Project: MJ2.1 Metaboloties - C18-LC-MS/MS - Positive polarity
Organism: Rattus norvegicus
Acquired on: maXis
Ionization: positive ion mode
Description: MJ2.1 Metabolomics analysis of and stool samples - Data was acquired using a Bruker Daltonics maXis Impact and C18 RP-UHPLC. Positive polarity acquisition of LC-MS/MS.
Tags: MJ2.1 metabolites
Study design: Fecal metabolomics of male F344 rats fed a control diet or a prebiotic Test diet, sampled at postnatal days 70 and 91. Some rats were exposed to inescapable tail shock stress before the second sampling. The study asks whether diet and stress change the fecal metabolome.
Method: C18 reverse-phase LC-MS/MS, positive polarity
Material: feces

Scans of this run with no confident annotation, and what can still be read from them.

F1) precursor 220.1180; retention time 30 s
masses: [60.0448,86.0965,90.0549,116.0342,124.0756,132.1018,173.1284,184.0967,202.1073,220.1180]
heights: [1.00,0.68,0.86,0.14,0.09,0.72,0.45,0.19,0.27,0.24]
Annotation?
[M+H]+ of C9H17NO5, probably pantothenic acid, CC(C)(CO)C(O)C(=O)NCCC(=O)O. Confidence 0.83.
Possible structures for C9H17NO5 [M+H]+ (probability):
- 0.83 pantothenic acid, CC(C)(CO)C(O)C(=O)NCCC(=O)O
- 0.17 something else

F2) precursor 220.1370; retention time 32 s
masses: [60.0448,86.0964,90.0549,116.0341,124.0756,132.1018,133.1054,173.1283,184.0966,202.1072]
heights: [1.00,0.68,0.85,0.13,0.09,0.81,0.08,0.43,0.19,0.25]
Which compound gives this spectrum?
[M+H]+ of C9H18N2O4; a weak lead is Serylleucine, CC(C)CC(NC(=O)C(N)CO)C(=O)O or something close to it. What was isolated is the M+1 isotope of that ion. Confidence 0.60.

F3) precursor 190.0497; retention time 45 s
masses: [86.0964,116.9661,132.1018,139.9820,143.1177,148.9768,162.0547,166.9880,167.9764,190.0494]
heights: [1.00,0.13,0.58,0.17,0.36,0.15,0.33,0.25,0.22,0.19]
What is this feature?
Tentative composition C10H8NO3+. Much of the strong signal is not assigned to this ion.

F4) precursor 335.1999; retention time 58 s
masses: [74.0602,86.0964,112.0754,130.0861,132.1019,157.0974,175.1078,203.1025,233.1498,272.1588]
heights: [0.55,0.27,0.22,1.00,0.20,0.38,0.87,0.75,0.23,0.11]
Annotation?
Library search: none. Ranked ion formulas (unconfirmed): C15H31N2O4S+ (score 0.36, explains 87%). Fragments with one fitting formula: 157.0974 C7H13N2O2+, 86.0964 C5H12N+, 74.0602 C3H8NO+.

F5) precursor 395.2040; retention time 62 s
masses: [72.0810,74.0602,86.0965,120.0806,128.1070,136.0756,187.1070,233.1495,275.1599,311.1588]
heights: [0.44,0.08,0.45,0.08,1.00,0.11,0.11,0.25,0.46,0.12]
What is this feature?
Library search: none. Formula: undetermined. Fragments with one fitting formula: 128.1070 C7H14NO+, 86.0965 C5H12N+, 72.0810 C4H10N+.

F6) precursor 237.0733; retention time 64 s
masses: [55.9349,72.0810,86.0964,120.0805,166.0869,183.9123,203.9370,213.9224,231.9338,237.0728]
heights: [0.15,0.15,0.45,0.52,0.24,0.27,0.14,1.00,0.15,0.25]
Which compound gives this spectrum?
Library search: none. Formula: undetermined. Fragments with one fitting formula: 86.0964 C5H12N+, 72.0810 C4H10N+.

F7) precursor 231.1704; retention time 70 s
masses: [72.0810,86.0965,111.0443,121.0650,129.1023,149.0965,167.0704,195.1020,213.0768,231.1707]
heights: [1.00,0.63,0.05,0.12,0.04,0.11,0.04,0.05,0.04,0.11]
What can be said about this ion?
[M+H]+ of C11H22N2O3; a weak lead is ValylIsoleucine, CCC(C)C(NC(=O)C(N)C(C)C)C(=O)O or something close to it. Confidence 0.53.

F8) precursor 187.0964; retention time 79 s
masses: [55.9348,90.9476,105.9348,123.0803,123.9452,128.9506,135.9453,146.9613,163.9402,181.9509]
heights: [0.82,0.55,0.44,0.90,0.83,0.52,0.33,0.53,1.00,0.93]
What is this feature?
Reads as inorganic or metal-containing ion. Confidence 0.80.

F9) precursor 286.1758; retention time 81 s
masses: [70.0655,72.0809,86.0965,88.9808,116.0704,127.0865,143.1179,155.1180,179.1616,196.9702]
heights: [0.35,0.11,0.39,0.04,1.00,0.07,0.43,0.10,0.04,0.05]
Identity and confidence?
[M+H]+ of C13H23N3O4; a weak lead is Ala-Val-Pro, CC(N)C(=O)NC(C(=O)N1CCCC1C(=O)O)C(C)C or something close to it. Confidence 0.50.
Possible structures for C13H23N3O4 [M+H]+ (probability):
- 0.50 Ala-Val-Pro, CC(N)C(=O)NC(C(=O)N1CCCC1C(=O)O)C(C)C
- 0.04 Val-Ala-Pro, CC(NC(=O)C(N)C(C)C)C(=O)N1CCCC1C(=O)O
- 0.04 CC(C)CC(N)C(=O)NCC(=O)N1CCCC1C(=O)O
- 0.42 something else

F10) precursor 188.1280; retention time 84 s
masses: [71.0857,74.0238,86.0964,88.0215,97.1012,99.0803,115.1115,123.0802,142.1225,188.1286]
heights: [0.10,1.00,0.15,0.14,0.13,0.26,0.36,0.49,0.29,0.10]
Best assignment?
Tentatively 2-amino-4-oxononanoic acid, CCCCCC(=O)CC(N)C(=O)O (C9H17NO3, [M+H]+). Confidence 0.68.
Possible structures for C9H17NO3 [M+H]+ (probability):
- 0.68 2-amino-4-oxononanoic acid, CCCCCC(=O)CC(N)C(=O)O
- 0.32 something else

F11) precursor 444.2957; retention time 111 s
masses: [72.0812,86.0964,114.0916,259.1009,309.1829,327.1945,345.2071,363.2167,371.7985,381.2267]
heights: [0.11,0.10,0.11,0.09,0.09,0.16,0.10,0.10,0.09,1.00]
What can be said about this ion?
Tentative composition C23H42NO7+. This spectrum alone may not be enough to confirm it. Confidence 0.61.

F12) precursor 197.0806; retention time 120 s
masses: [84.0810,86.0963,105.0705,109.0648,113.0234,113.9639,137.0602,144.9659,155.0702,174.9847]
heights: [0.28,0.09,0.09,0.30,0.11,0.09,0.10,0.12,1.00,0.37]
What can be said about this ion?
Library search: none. Formula: undetermined. Losses from the precursor: C2H2O to 155.0702. Fragments with one fitting formula: 137.0602 C8H9O2+, 113.0234 C5H5O3+, 109.0648 C7H9O+.

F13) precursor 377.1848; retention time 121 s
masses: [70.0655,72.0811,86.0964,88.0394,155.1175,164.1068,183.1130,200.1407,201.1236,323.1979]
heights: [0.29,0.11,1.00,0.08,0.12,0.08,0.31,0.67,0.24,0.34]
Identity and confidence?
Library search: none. Formula: undetermined. Fragments with one fitting formula: 86.0964 C5H12N+, 72.0811 C4H10N+, 70.0655 C4H8N+.

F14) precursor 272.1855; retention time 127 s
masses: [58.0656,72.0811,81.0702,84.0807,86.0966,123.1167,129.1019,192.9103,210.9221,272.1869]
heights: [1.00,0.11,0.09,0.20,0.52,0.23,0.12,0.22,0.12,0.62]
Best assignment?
Likely formula C14H25NO4 ([M+H]+, ion C14H26NO4+). A better scan would help confirm this. Confidence 0.87.
Possible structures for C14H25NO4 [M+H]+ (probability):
- 0.27 COC(=O)CCC(=O)OC1CC(C)(C)NC(C)(C)C1
- 0.23 CC1(C)CC(OC(=O)CCCC(=O)O)CC(C)(C)N1
- 0.03 CC(CC(=O)OC1CC(C)(C)NC(C)(C)C1)C(=O)O
- 0.47 something else

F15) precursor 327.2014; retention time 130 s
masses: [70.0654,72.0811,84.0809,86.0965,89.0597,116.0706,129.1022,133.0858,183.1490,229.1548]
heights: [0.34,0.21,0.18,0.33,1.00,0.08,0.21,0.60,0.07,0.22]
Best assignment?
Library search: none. Ranked ion formulas (unconfirmed): C15H27N4O4+ (score 0.24, explains 100%). Fragments with one fitting formula: 89.0597 C4H9O2+, 86.0965 C5H12N+, 70.0654 C4H8N+.

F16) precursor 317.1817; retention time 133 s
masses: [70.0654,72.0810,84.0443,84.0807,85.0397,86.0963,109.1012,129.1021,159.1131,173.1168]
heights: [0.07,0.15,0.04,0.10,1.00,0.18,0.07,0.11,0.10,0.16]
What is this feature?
Tentative composition C13H25N4O5+. This spectrum alone may not be enough to confirm it. Confidence 0.56.

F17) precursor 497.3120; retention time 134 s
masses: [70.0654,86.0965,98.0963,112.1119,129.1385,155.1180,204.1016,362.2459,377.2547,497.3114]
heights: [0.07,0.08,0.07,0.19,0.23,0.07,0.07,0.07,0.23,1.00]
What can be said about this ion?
Likely formula C28H40N4O4 ([M+H]+, ion C28H41N4O4+). Confidence 0.90.
Possible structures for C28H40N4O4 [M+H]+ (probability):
- 0.20 O=C1CC(c2ccc(O)cc2)NCCCNCCCCN(C(=O)CCc2ccc(O)cc2)CCCN1 (in silico)
- 0.80 something else

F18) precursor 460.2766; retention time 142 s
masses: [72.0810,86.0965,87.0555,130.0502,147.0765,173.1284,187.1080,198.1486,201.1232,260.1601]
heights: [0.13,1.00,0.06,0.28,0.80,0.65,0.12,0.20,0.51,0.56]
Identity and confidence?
Likely formula C20H37N5O7 ([M+H]+, ion C20H38N5O7+). Confidence 0.83.

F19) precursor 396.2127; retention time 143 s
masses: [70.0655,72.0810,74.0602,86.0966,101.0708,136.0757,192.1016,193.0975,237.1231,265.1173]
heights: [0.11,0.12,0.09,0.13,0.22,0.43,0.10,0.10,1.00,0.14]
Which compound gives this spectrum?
Assigned ions: 237.1231 C12H17N2O3+, 136.0757 C8H10NO+. [M+H]+ of C19H29N3O6; a weak lead is Thr-Tyr-Ile, CCC(C)C(NC(=O)C(Cc1ccc(O)cc1)NC(=O)C(N)C(C)O)C(=O)O or something close to it. Confidence 0.52.

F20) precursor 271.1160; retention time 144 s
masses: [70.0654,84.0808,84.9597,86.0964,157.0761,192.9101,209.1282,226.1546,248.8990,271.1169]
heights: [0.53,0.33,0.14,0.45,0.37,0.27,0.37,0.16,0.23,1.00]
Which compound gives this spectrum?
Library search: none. Formula: undetermined. Fragments with one fitting formula: 157.0761 C10H9N2+, 86.0964 C5H12N+, 70.0654 C4H8N+.

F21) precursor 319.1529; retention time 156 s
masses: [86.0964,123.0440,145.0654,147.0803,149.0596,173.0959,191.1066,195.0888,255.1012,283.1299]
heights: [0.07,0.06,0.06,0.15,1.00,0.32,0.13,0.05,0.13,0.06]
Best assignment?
Peaks explained: 173.0959 C12H13O+, 149.0596 C9H9O2+, 147.0803 C10H11O+. Tentative composition C18H23O5+. Confidence 0.70.

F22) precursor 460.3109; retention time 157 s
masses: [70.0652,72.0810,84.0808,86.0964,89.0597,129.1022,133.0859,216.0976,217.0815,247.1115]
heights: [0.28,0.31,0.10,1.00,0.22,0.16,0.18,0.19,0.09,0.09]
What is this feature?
Tentative composition C20H46NO10+. A better scan would help confirm this. Confidence 0.87.

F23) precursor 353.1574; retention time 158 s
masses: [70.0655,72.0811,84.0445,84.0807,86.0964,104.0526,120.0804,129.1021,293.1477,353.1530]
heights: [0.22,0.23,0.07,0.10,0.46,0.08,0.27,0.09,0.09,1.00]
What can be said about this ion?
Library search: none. Formula: undetermined. Fragments with one fitting formula: 120.0804 C8H10N+, 86.0964 C5H12N+, 72.0811 C4H10N+.

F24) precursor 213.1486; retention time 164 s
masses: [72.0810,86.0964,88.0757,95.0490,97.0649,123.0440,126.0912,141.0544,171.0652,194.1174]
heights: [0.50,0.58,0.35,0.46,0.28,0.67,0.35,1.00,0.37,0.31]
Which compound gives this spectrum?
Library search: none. Formula: undetermined. Fragments with one fitting formula: 97.0649 C6H9O+.

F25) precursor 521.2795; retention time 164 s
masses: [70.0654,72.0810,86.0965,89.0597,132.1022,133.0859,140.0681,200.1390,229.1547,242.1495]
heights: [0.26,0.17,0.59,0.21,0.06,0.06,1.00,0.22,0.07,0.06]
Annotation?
Tentative composition C25H38N5O7+. What was isolated is the M+1 isotope of that ion. Confidence 0.52.

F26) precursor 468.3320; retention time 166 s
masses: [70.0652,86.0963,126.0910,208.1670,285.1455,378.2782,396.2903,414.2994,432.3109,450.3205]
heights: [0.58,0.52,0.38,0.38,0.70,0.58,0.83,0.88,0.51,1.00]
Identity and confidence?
Tentative composition C26H46NO6+. Confidence 0.76.

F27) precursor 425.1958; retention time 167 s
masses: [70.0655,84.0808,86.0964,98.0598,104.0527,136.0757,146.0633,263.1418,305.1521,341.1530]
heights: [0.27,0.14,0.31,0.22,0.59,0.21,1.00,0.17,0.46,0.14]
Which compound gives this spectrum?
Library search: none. Formula: undetermined. Fragments with one fitting formula: 136.0757 C8H10NO+, 86.0964 C5H12N+, 70.0655 C4H8N+.

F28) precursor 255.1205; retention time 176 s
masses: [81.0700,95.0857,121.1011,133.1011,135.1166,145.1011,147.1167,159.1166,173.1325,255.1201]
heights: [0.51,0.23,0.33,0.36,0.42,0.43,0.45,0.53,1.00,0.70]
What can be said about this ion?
Ion formula C11H20NaO5+; adduct and structure open. Another ion of the same compound would help confirm this.

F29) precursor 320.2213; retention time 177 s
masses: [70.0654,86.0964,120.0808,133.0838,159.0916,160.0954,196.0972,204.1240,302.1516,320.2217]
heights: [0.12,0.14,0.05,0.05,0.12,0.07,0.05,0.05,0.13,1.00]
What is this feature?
Peaks explained: 196.0972 C10H14NO3+, 120.0808 C8H10N+, 86.0964 C5H12N+, 70.0654 C4H8N+. Tentative composition C19H30NO3+. Confidence 0.75.
Possible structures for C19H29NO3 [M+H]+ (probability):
- 0.10 CCN(CC)CC1C(=O)OC2C1CCC(C)=C1CC3OC3(C)C12
- 0.09 CCCCNCC1C(=O)OC2C1CCC(C)=C1CC3OC3(C)C12
- 0.04 CC12CCCC3(CO3)C1CC1C(C2)OC(=O)C1CN1CCCC1
- 0.77 something else

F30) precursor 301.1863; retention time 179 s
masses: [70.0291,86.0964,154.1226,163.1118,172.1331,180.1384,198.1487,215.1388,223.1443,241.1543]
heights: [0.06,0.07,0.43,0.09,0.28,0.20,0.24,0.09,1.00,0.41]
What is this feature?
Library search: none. Ranked ion formulas (unconfirmed): C13H25N4O4+ (score 0.84, explains 98%). If right, neutral C13H24N4O4, [M+H]+. Fragments with one fitting formula: 154.1226 C9H16NO+, 86.0964 C5H12N+, 70.0291 C3H4NO+.

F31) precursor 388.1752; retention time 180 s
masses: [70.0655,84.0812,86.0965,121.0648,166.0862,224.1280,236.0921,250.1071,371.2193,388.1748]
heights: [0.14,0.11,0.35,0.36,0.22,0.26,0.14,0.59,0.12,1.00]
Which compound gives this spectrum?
Fragments: 250.1071 C13H16NO4+, 121.0648 C8H9O+. Tentative composition C21H26NO6+. Confidence 0.61.

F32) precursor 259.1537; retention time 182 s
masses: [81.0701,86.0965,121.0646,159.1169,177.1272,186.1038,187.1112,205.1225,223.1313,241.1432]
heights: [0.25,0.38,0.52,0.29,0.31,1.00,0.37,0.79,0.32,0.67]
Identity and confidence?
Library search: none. Formula: undetermined. Losses from the precursor: H2O to 241.1432, 3 H2O to 205.1225. Fragments with one fitting formula: 86.0965 C5H12N+, 81.0701 C6H9+.

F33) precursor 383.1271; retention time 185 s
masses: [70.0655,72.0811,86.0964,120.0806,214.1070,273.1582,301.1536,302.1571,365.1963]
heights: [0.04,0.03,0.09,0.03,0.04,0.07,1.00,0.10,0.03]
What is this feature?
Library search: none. Ranked ion formulas (unconfirmed): C17H23N2O6S+ (score 0.21, explains 73%). Fragments with one fitting formula: 86.0964 C5H12N+.

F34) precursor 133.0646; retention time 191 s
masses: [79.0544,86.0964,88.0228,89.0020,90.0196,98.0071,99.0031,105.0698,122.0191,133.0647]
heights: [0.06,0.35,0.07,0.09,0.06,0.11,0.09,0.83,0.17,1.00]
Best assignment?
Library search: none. Formula: undetermined. Losses from the precursor: CO to 105.0698. Fragments with one fitting formula: 105.0698 C8H9+, 86.0964 C5H12N+, 79.0544 C6H7+.
